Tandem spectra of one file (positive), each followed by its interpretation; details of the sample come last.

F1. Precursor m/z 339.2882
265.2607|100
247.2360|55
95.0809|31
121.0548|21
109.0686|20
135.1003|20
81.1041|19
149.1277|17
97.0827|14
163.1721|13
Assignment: Composition C21H39O3+; not identified further. A better scan would help confirm this. Some main peaks are unassigned, so the spectrum may be mixed. tR 23.4 min.

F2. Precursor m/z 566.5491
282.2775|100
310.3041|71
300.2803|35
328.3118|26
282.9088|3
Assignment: Tentative composition C36H72NO3+. A better scan would help confirm this. tR 23.4 min.

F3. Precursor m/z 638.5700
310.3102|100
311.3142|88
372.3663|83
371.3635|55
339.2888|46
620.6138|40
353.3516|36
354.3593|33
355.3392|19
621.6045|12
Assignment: Tentative composition C39H76NO5+. tR 23.4 min.

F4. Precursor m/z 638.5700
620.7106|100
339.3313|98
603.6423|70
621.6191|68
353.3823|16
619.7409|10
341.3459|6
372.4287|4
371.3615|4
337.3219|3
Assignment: Tentative composition C39H76NO5+. A better scan would help confirm this. Some main peaks are unassigned, so the spectrum may be mixed. tR 23.4 min.

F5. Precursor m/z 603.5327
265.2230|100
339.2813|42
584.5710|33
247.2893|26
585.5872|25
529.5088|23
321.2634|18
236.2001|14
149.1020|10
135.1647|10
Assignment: Composition C39H71O4+; not identified further. A better scan would help confirm this. Some main peaks are unassigned, so the spectrum may be mixed. tR 23.4 min.

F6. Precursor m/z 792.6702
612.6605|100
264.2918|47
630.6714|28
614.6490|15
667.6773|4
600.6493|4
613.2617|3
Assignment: Composition C48H90NO7+; not identified further. A better scan would help confirm this. tR 23.4 min.

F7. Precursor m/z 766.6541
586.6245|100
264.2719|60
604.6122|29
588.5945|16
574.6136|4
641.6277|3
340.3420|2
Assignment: Composition C46H88NO7+; not identified further. A better scan would help confirm this. tR 23.5 min.

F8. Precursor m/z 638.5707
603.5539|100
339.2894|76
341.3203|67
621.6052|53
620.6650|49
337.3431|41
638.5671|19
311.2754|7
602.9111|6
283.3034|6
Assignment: Tentative composition C39H76NO5+. tR 23.6 min.

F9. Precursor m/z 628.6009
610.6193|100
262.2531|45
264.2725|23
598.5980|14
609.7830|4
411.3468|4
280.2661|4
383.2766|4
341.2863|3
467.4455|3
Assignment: Tentative composition C42H78NO2+. A better scan would help confirm this. Some main peaks are unassigned, so the spectrum may be mixed. tR 23.6 min.

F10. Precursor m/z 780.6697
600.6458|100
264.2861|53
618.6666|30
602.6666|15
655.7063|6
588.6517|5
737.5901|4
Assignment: C47H90NO7+; most likely C47H91NO8 as [M+H-H2O]+. No structure assigned. A better scan would help confirm this. Confidence 0.92. tR 23.9 min.
Fragment ions: 600.6458: C42H82N+

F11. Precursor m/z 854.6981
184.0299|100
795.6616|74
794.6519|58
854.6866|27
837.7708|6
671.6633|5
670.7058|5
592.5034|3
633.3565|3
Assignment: Tentative composition C50H97NO7P+. A better scan would help confirm this. Confidence 0.79. tR 24.1 min.
Fragment ions: 795.6616: C48H92O6P+ loss of C2H5NO; 794.6519: C48H91O6P+•

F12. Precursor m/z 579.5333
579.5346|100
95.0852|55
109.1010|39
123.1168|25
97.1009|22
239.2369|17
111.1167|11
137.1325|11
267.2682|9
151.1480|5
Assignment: Tentative composition C37H71O4+. tR 24.1 min.
Fragment ions: 579.5346: C37H71O4+ (precursor); 267.2682: C18H35O+; 239.2369: C16H31O+; 151.1480: C11H19+; 137.1325: C10H17+; 123.1168: C9H15+; 111.1167: C8H15+; 109.1010: C8H13+; 97.1009: C7H13+; 95.0852: C7H11+

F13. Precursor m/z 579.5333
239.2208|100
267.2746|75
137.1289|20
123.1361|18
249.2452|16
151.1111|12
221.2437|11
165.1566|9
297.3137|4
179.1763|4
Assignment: Composition C37H71O4+; not identified further. A better scan would help confirm this. tR 24.1 min.

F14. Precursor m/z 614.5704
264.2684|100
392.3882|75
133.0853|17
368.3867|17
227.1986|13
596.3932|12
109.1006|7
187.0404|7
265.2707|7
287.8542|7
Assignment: Composition C37H76NO5+; not identified further. Likely class: Glycerolipids. A better scan would help confirm this. Confidence 0.95. tR 24.1 min.
Fragment ions: 264.2684: C18H34N+; 109.1006: C8H13+

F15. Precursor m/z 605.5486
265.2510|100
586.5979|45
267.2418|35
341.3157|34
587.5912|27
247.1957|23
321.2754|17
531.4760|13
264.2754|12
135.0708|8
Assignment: Composition C39H73O4+; not identified further. A better scan would help confirm this. tR 24.2 min.

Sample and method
Instrument: LTQ Velos ETD
Study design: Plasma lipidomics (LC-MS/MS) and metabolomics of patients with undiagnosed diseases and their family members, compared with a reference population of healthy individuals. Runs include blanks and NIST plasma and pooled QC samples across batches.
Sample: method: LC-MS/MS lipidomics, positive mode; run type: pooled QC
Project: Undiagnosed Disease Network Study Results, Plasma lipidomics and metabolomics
